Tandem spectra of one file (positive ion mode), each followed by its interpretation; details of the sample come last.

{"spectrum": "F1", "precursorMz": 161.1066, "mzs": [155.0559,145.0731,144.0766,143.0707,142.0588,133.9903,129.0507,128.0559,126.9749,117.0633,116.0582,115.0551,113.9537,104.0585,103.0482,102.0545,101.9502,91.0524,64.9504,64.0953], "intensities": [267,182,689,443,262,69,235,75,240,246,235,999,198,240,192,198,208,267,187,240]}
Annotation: Ion formula C10H13N2+; adduct and structure open. Some main peaks are unassigned, so the spectrum may be mixed. RT = 1.9 min

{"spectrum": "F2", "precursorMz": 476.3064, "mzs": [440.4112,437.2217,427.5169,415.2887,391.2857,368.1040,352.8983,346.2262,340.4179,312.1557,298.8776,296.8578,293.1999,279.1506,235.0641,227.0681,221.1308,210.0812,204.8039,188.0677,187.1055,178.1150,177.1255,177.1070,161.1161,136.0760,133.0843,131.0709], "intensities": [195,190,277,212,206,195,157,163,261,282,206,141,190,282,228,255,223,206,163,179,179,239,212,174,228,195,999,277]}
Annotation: Tentatively decaethylene glycol, OCCOCCOCCOCCOCCOCCOCCOCCOCCOCCO or a related isomer (C20H42O11, [M+NH4]+). RT = 3.7 min

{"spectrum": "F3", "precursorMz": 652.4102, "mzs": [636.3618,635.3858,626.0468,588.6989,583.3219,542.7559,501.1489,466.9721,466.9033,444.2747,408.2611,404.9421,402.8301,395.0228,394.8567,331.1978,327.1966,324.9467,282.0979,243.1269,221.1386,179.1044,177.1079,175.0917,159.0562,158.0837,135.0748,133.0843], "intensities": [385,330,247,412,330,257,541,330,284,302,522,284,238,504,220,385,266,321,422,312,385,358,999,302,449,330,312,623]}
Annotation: Ion formula probably C28H62NO15+. Some main peaks are unassigned, so the spectrum may be mixed. RT = 4.0 min

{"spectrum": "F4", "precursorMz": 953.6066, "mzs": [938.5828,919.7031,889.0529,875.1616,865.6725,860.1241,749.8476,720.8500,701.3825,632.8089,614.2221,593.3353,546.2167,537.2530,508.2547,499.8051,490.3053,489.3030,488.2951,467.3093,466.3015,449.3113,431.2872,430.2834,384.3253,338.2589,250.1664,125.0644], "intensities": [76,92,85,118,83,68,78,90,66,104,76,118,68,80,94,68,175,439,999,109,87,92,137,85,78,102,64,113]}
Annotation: Ion formula probably C52H86N2NaO12+. Confidence 0.85. RT = 5.1 min.
Peak formulas, by exact mass: 250.1664: C11H24NO5+; 466.3015: C22H44NO9+; 537.2530: C28H38N2NaO7+; 614.2221: C29H37NNaO12+

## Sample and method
Listed for the study as a whole: Acropora, Porites
Acquired on: maXis
Extract: 70% methanol
Material: coral or algae tissue disc
Method: maXis qTOF positive mode
Transect sample: A
Setting: Millennium island
Study: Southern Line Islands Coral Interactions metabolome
